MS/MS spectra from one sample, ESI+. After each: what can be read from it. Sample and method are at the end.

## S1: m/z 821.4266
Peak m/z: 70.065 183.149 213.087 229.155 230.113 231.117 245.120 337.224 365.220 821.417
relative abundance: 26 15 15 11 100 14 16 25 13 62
Ion C41H57N8O10+, likely [M+H]+ of C41H56N8O10; structure open. This scan alone may not settle the call. Eluted at 454 s.

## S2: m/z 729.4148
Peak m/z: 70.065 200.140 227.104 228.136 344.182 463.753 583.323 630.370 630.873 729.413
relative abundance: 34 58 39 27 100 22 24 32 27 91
Fragments with one fitting formula: 70.065 C4H8N+. Eluted at 478 s.

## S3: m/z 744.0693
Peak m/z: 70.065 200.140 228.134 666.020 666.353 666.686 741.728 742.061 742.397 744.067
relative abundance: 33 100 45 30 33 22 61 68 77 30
Losses from the precursor: C6H6 to 666.020. Fragments with one fitting formula: 70.065 C4H8N+. Eluted at 471 s.

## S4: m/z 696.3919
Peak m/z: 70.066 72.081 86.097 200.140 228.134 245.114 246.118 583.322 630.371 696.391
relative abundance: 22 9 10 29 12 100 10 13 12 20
Best ion formula, uncertain: C32H54N7O10+. This scan alone may not settle the call. Eluted at 449 s.

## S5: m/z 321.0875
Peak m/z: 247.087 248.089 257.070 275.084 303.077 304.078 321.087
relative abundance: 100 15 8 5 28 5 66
Ion C18H13N2O4+, likely [M+H]+ of C18H12N2O4; structure open. Eluted at 462 s.

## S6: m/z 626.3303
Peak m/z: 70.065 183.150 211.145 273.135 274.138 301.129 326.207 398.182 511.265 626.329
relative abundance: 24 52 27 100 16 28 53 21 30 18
Ion C31H44N7O7+, likely [M+H]+ of C31H43N7O7; structure open. Eluted at 473 s.

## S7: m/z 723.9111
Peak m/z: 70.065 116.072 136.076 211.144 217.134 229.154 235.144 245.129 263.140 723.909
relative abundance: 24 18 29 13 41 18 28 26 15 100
Fragments with one fitting formula: 116.072 C5H10NO2+, 70.065 C4H8N+. Eluted at 452 s.

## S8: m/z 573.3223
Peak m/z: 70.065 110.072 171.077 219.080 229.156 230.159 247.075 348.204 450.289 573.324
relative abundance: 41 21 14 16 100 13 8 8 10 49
Fragments with one fitting formula: 70.065 C4H8N+. Eluted at 448 s.

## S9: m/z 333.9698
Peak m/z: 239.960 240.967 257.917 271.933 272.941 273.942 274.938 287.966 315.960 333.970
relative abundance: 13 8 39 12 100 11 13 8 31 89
Reads as inorganic or metal-containing ion. Eluted at 478 s.

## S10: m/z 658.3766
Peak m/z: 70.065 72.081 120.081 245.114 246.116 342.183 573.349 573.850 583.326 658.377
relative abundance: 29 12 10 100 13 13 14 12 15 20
Fragments with one fitting formula: 72.081 C4H10N+, 70.065 C4H8N+. Eluted at 457 s.

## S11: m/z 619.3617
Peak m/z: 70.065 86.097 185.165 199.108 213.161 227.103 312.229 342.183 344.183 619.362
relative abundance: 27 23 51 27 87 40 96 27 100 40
Fragments with one fitting formula: 86.097 C5H12N+, 70.065 C4H8N+. Eluted at 446 s.

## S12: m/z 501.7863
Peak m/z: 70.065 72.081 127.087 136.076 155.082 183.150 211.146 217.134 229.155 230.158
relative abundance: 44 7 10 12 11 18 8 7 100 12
Fragments with one fitting formula: 72.081 C4H10N+, 70.065 C4H8N+. Eluted at 456 s.

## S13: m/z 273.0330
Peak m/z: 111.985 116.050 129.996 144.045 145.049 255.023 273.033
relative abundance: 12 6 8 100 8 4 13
Peaks explained: 144.045 C9H6NO+, 111.985 C4H2NOS+. [M+H]+ of C13H8N2O3S, probably Indolokine A5, O=C(O)c1csc(C(=O)c2c[nH]c3ccccc23)n1. Likely class: Indoles and derivatives. Eluted at 452 s.
Candidates for C13H8N2O3S [M+H]+, with the chance of each: Indolokine A5, O=C(O)c1csc(C(=O)c2c[nH]c3ccccc23)n1, p=74% | 1H-indole-3-carbonyl 1,3-thiazole-4-carboxylate, O=C(OC(=O)c1c[nH]c2ccccc12)c1cscn1, p=3% | something else, p=23%

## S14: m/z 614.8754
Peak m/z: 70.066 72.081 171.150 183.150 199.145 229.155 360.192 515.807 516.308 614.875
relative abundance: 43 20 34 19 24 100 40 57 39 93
Fragments with one fitting formula: 72.081 C4H10N+, 70.066 C4H8N+. Eluted at 461 s.

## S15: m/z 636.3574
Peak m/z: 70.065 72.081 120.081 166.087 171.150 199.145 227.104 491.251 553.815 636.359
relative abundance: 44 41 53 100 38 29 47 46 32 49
Fragments with one fitting formula: 72.081 C4H10N+, 70.065 C4H8N+. Eluted at 447 s.

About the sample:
Species: Burkholderia
Mass spectrometer: impact
Medium: LB
Time: 48 h
Strain: Burkholderia cenocepacia J2315
Extract: solid-phase extraction
Study: Burkholderia trimethoprim LB
Tags: Burkholderia, Trimethoprim
